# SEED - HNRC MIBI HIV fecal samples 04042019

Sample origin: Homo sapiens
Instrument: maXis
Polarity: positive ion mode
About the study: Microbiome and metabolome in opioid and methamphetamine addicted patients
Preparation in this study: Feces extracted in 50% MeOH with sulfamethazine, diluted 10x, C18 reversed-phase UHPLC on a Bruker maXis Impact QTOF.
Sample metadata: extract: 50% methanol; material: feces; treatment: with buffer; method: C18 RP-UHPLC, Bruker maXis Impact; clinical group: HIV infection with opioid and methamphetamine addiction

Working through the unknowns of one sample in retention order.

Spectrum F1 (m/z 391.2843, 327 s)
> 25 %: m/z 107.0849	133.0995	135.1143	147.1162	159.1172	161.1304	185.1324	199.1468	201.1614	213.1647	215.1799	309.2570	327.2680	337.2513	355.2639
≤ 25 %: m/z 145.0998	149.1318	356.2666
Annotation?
Ion formula C24H39O4+; adduct and structure open. Class: Steroids and steroid derivatives. Estimated probability 1.00.
Peak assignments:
  107.0849 C8H11+
  145.0998 C11H13+
  147.1162 C11H15+
  149.1318 C11H17+
  159.1172 C12H15+
  185.1324 C14H17+
  199.1468 C15H19+ loss of C9H20O4
  309.2570 C23H33+ loss of CH6O4
  327.2680 C23H35O+ loss of CH2O2 + H2O
  337.2513 C24H33O+ loss of 3 H2O

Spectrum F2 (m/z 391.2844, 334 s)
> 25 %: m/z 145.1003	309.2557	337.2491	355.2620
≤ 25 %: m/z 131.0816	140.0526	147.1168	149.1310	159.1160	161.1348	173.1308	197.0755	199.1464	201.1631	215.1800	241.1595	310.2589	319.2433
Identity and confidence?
Ion C24H39O4+, likely [M+H]+ of C24H38O4; structure open. Class: Steroids and steroid derivatives. A better scan would help confirm this. Estimated probability 0.87.
Chance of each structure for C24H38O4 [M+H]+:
  Apocholic acid, CC(CCC(=O)O)C1CCC2=C3CCC4CC(O)CCC4(C)C3CC(O)C21C (0.30)
  CC(CCC(=O)O)C1CCC2C3CCC4CCCCC4(C)C3C(=O)C(O)C12C (0.07)
  3beta-Hydroxy-11-oxo-5beta-cholan-24-oic Acid, CC(CCC(=O)O)C1CCC2C3CCC4CC(O)CCC4(C)C3C(=O)CC12C (0.05)
  3a,7k-chenodeoxy-cholic-acid, CC(CCC(=O)O)C1CCC2C3C(=O)CC4CC(O)CCC4(C)C3CCC12C (0.04)
  none of these (0.54)
Peak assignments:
  145.1003 C11H13+
  147.1168 C11H15+
  149.1310 C11H17+
  159.1160 C12H15+
  173.1308 C13H17+
  199.1464 C15H19+ loss of C9H20O4
  201.1631 C15H21+ loss of C9H18O4
  309.2557 C23H33+ loss of CH6O4
  355.2620 C24H35O2+ loss of 2 H2O

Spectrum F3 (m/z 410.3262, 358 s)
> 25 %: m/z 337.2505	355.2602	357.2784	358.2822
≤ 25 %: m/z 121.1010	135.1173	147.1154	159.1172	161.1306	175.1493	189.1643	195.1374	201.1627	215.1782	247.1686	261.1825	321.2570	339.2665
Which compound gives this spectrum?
[M+NH4]+ of C24H40O4; probably Deoxycholic acid, CC(CCC(=O)O)C1CCC2C3CCC4CC(O)CCC4(C)C3CC(O)C12C or a near isomer. Class: Steroids and steroid derivatives. Estimated probability 0.87.
Chance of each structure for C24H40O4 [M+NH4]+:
  Deoxycholic acid, CC(CCC(=O)O)C1CCC2C3CCC4CC(O)CCC4(C)C3CC(O)C12C (0.14)
  Hyodeoxycholic acid, CC(CCC(=O)O)C1CCC2C3CC(O)C4CC(O)CCC4(C)C3CCC12C (0.11)
  ChenoDeoxyCholic acid, CC(CCC(=O)O)C1CCC2C3C(O)CC4CC(O)CCC4(C)C3CCC12C (0.07)
  CC1CCC2(C)C(C1)CC(O)C1C3CCC(C(C)CCC(=O)O)C3C(O)CC12 (0.06)
  CC(CCC(=O)O)C1CCC2C3CCC4CC(O)CCC4(C)C3C(O)CC12C (0.04)
  none of these (0.58)
Peak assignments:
  121.1010 C9H13+
  135.1173 C10H15+
  147.1154 C11H15+
  159.1172 C12H15+
  195.1374 C12H19O2+
  201.1627 C15H21+
  215.1782 C16H23+ loss of C8H21NO4
  321.2570 C24H33+ loss of H11NO4
  339.2665 C24H35O+ loss of H9NO3
  357.2784 C24H37O2+ loss of 2 H2O + NH3

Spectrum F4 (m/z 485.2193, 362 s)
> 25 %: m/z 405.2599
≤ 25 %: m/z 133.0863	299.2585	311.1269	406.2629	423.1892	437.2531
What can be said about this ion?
Tentative composition C22H38NaO8S+. Estimated probability 0.73.
Peak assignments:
  311.1269 C14H24NaO4S+ loss of C8H14O4
  405.2599 C22H38NaO5+ loss of SO3

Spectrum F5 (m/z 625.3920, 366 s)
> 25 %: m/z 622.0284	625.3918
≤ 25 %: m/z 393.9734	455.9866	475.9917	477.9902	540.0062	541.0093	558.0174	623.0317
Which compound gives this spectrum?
Tentative composition C34H57O10+. The call may need more than this one scan. Some main peaks are unassigned, so the spectrum may be mixed.

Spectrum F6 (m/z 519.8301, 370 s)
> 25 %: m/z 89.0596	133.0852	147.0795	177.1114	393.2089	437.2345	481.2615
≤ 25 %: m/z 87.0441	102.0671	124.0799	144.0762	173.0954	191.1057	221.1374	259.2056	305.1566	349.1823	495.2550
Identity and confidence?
By mass alone: 144.0762 C5H10N3O2+, 133.0852 C6H13O3+, 89.0596 C4H9O2+, 87.0441 C4H7O2+.

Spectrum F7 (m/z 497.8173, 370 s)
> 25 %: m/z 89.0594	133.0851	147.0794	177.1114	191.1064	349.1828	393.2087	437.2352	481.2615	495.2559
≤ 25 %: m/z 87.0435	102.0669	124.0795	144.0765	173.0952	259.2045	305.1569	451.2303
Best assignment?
By mass alone: 144.0765 C5H10N3O2+, 133.0851 C6H13O3+, 89.0594 C4H9O2+, 87.0435 C4H7O2+.

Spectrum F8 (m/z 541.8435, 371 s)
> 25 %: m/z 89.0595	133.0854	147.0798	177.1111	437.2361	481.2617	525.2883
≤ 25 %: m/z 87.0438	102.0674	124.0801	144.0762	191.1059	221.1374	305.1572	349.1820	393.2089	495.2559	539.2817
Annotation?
By mass alone: 144.0762 C5H10N3O2+, 133.0854 C6H13O3+, 89.0595 C4H9O2+, 87.0438 C4H7O2+.

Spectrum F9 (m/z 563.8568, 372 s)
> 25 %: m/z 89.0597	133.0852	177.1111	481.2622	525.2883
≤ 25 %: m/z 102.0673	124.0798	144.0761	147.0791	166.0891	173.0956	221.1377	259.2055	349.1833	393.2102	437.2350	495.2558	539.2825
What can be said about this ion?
By mass alone: 144.0761 C5H10N3O2+, 133.0852 C6H13O3+, 89.0597 C4H9O2+.

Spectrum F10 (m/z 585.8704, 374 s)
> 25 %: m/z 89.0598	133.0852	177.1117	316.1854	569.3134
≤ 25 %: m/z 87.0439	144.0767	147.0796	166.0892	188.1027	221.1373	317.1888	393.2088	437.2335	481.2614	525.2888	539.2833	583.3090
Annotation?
By mass alone: 133.0852 C6H13O3+, 89.0598 C4H9O2+, 87.0439 C4H7O2+.

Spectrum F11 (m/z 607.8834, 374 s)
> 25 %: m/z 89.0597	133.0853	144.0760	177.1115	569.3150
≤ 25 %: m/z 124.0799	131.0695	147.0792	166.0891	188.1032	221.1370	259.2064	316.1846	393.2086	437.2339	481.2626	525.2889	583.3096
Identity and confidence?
By mass alone: 144.0760 C5H10N3O2+, 133.0853 C6H13O3+, 131.0695 C6H11O3+, 89.0597 C4H9O2+.

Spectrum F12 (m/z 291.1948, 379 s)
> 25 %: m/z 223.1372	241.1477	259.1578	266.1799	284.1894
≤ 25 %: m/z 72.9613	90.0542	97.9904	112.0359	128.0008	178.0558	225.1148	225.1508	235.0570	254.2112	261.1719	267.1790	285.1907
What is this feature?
By mass alone: 90.0542 C3H8NO2+.

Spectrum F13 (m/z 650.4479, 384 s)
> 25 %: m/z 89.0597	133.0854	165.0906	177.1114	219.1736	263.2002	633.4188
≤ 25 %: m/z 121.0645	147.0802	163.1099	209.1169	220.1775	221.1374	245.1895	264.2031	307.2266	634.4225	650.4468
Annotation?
Tentatively CCCCCCCCOc1ccc(COCCOCCOCCOCCOCCOCCOCCOCCOCCO)cc1 or a related isomer (C33H60O11, [M+NH4]+). Class: Benzene and substituted derivatives. Estimated probability 0.51.
Peak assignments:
  89.0597 C4H9O2+
  121.0645 C8H9O+
  133.0854 C6H13O3+
  147.0802 C10H11O+
  165.0906 C10H13O2+
  177.1114 C8H17O4+
  209.1169 C12H17O3+
  219.1736 C15H23O+
  221.1374 C10H21O5+
  245.1895 C17H25O+
  263.2002 C17H27O2+
  307.2266 C19H31O3+
  633.4188 C33H61O11+ loss of NH3
  650.4468 precursor

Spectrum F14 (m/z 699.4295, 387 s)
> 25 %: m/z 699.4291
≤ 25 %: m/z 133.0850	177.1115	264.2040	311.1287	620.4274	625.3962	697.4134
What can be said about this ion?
Tentative composition C35H64NaO12+. Another ion of the same compound would help confirm this.

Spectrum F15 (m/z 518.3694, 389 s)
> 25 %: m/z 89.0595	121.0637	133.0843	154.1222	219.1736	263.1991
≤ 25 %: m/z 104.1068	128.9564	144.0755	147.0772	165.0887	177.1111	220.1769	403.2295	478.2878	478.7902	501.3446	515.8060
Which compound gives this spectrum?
Ion formula C27H52NO8+; adduct and structure open. Class: Benzene and substituted derivatives. A better scan would help confirm this. Estimated probability 0.97.
Peak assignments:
  121.0637 C8H9O+
  154.1222 C9H16NO+
  219.1736 C15H23O+
  263.1991 C17H27O2+
  403.2295 C20H35O8+ loss of C7H17N

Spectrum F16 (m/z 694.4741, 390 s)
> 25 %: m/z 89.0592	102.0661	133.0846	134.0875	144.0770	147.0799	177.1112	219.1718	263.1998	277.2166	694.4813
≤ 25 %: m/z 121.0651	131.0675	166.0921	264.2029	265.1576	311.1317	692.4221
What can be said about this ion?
Ion C35H68NO12+, likely [M+NH4]+ of C35H64O12; structure open. A better scan would help confirm this. Estimated probability 0.89.
Peak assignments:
  89.0592 C4H9O2+
  121.0651 C8H9O+
  133.0846 C6H13O3+
  147.0799 C10H11O+
  177.1112 C8H17O4+
  263.1998 C17H27O2+
  265.1576 C19H21O+
  311.1317 C12H23O9+

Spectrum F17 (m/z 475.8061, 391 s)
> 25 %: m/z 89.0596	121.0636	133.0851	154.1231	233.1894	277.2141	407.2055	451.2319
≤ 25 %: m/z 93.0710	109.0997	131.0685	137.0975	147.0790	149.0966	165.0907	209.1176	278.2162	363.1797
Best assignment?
By mass alone: 165.0907 C10H13O2+, 133.0851 C6H13O3+, 89.0596 C4H9O2+.

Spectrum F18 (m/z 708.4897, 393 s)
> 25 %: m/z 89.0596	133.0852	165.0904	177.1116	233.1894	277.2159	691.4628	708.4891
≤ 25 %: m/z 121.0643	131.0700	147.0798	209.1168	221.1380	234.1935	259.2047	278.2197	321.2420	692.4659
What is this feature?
Ion C36H70NO12+, likely [M+NH4]+ of C36H66O12; structure open. Estimated probability 0.87.
Chance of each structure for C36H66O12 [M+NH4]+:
  Octoxynol-11, CC(C)(C)CC(C)(C)c1ccc(OCCOCCOCCOCCOCCOCCOCCOCCOCCOCCOCCO)cc1 (0.41)
  CCCCCCCCc1ccc(OCCOCCOCCOCCOCCOCCOCCOCCOCCOCCOCCO)cc1 (0.20)
  none of these (0.39)
Peak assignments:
  89.0596 C4H9O2+
  121.0643 C8H9O+
  131.0700 C6H11O3+
  133.0852 C6H13O3+
  147.0798 C10H11O+
  165.0904 C10H13O2+
  177.1116 C8H17O4+
  209.1168 C12H17O3+
  221.1380 C10H21O5+
  233.1894 C16H25O+
  259.2047 C18H27O+
  277.2159 C18H29O2+
  321.2420 C20H33O3+
  691.4628 C36H67O12+ loss of NH3
  708.4891 precursor

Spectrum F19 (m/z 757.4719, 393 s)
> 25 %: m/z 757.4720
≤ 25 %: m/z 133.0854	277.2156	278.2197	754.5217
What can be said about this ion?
Ion C38H70NaO13+, likely [M+Na]+ of C38H70O13; structure open. Another ion of the same compound would help confirm this. Estimated probability 0.86.
Peak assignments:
  133.0854 C6H13O3+
  277.2156 C18H29O2+
  757.4720 precursor

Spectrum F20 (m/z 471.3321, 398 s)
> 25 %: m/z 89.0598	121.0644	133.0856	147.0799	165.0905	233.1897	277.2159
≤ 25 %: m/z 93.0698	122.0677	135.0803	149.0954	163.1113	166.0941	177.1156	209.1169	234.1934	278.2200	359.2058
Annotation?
[M+H]+ of C26H46O7; best candidate, uncertain: CC(C)(C)CC(C)(C)c1ccc(OCCOCCOCCOCCOCCOCCO)cc1. Class: Benzene and substituted derivatives. Estimated probability 0.64.
Chance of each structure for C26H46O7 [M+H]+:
  CC(C)(C)CC(C)(C)c1ccc(OCCOCCOCCOCCOCCOCCO)cc1 (0.64)
  none of these (0.36)
Peak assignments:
  93.0698 C7H9+
  121.0644 C8H9O+
  135.0803 C9H11O+
  147.0799 C10H11O+
  149.0954 C10H13O+
  163.1113 C11H15O+
  165.0905 C10H13O2+
  209.1169 C12H17O3+
  233.1897 C16H25O+
  277.2159 C18H29O2+ loss of C8H18O5
  359.2058 C18H31O7+ loss of C8H16

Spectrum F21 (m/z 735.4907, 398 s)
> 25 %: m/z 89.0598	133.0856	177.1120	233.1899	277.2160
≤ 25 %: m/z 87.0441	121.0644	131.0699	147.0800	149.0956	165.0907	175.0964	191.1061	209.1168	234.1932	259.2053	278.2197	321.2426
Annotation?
Tentatively CCCCCCCCc1ccc(OCCOCCOCCOCCOCCOCCOCCOCCOCCOCCOCCOCCO)cc1 or a related isomer (C38H70O13, [M+H]+). Estimated probability 0.51.
Chance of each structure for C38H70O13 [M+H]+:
  CC(C)(C)CC(C)(C)c1ccc(OCCOCCOCCOCCOCCOCCOCCOCCOCCOCCOCCOCCO)cc1 (0.30)
  CCCCCCCCc1ccc(OCCOCCOCCOCCOCCOCCOCCOCCOCCOCCOCCOCCO)cc1 (0.16)
  none of these (0.54)
Peak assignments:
  87.0441 C4H7O2+
  89.0598 C4H9O2+
  121.0644 C8H9O+
  131.0699 C6H11O3+
  133.0856 C6H13O3+
  147.0800 C10H11O+
  149.0956 C10H13O+
  165.0907 C10H13O2+
  175.0964 C8H15O4+
  177.1120 C8H17O4+
  191.1061 C12H15O2+
  209.1168 C12H17O3+
  233.1899 C16H25O+
  259.2053 C18H27O+
  277.2160 C18H29O2+

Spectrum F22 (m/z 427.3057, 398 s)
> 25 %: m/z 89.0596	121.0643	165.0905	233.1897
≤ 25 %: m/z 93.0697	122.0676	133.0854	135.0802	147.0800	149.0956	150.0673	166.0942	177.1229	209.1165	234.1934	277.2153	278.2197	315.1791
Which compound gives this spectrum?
[M+H]+ of C24H42O6; best candidate, uncertain: CC(C)(C)CC(C)(C)c1ccc(OCCOCCOCCOCCOCCO)cc1. Class: Benzene and substituted derivatives. Estimated probability 0.65.
Chance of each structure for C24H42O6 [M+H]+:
  CC(C)(C)CC(C)(C)c1ccc(OCCOCCOCCOCCOCCO)cc1 (0.65)
  CCCCCC(C)(C)c1ccc(OCCOCCOCCOCCOCCO)cc1 (0.04)
  none of these (0.31)
Peak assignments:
  93.0697 C7H9+
  121.0643 C8H9O+
  135.0802 C9H11O+
  147.0800 C10H11O+
  149.0956 C10H13O+
  165.0905 C10H13O2+
  209.1165 C12H17O3+
  233.1897 C16H25O+ loss of C8H18O5
  277.2153 C18H29O2+ loss of C6H14O4
  315.1791 C16H27O6+ loss of C8H16

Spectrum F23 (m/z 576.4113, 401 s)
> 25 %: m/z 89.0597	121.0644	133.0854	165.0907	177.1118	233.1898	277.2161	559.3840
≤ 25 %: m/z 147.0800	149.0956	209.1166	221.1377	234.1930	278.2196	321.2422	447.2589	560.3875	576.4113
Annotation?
[M+NH4]+ of C30H54O9; best candidate, uncertain: Anapoe-X-114, CC(C)(C)CC(C)(C)c1ccc(OCCOCCOCCOCCOCCOCCOCCOCCO)cc1. Class: Benzene and substituted derivatives. Estimated probability 0.59.
Chance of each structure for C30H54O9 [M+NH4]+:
  Anapoe-X-114, CC(C)(C)CC(C)(C)c1ccc(OCCOCCOCCOCCOCCOCCOCCOCCO)cc1 (0.59)
  none of these (0.41)
Peak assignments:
  89.0597 C4H9O2+
  121.0644 C8H9O+
  133.0854 C6H13O3+
  147.0800 C10H11O+
  149.0956 C10H13O+
  165.0907 C10H13O2+
  177.1118 C8H17O4+
  209.1166 C12H17O3+
  221.1377 C10H21O5+
  233.1898 C16H25O+
  277.2161 C18H29O2+
  447.2589 C22H39O9+ loss of C8H19N
  559.3840 C30H55O9+ loss of NH3
  576.4113 precursor

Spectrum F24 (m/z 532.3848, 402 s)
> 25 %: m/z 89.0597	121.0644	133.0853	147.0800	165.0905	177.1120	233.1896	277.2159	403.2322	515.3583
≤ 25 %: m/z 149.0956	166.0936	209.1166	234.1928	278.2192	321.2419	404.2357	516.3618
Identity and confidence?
[M+NH4]+ of C28H50O8, probably CC(C)(C)CC(C)(C)c1ccc(OCCOCCOCCOCCOCCOCCOCCO)cc1. Class: Benzene and substituted derivatives. Estimated probability 0.76.
Chance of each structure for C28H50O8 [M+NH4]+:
  CC(C)(C)CC(C)(C)c1ccc(OCCOCCOCCOCCOCCOCCOCCO)cc1 (0.76)
  none of these (0.24)
Peak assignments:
  121.0644 C8H9O+
  147.0800 C10H11O+
  149.0956 C10H13O+
  165.0905 C10H13O2+
  209.1166 C12H17O3+
  233.1896 C16H25O+ (*CCOc1ccc(C(C)(C)CC(C)(C)C)cc1)
  277.2159 C18H29O2+ (*CCOCCOc1ccc(C(C)(C)CC(C)(C)C)cc1)
  403.2322 C20H35O8+ (*c1ccc(OCCOCCOCCOCCOCCOCCOCCO)cc1)

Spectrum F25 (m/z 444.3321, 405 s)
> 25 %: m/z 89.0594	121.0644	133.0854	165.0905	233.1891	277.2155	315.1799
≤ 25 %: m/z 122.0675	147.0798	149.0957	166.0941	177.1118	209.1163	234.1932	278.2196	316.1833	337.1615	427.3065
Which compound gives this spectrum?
[M+NH4]+ of C24H42O6; best candidate, uncertain: CC(C)(C)CC(C)(C)c1ccc(OCCOCCOCCOCCOCCO)cc1. Class: Benzene and substituted derivatives. Estimated probability 0.68.
Chance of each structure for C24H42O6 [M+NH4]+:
  CC(C)(C)CC(C)(C)c1ccc(OCCOCCOCCOCCOCCO)cc1 (0.68)
  CCCCCC(C)(C)c1ccc(OCCOCCOCCOCCOCCO)cc1 (0.04)
  none of these (0.28)
Peak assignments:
  121.0644 C8H9O+
  147.0798 C10H11O+
  149.0957 C10H13O+
  165.0905 C10H13O2+
  209.1163 C12H17O3+
  233.1891 C16H25O+
  315.1799 C16H27O6+ loss of C8H19N
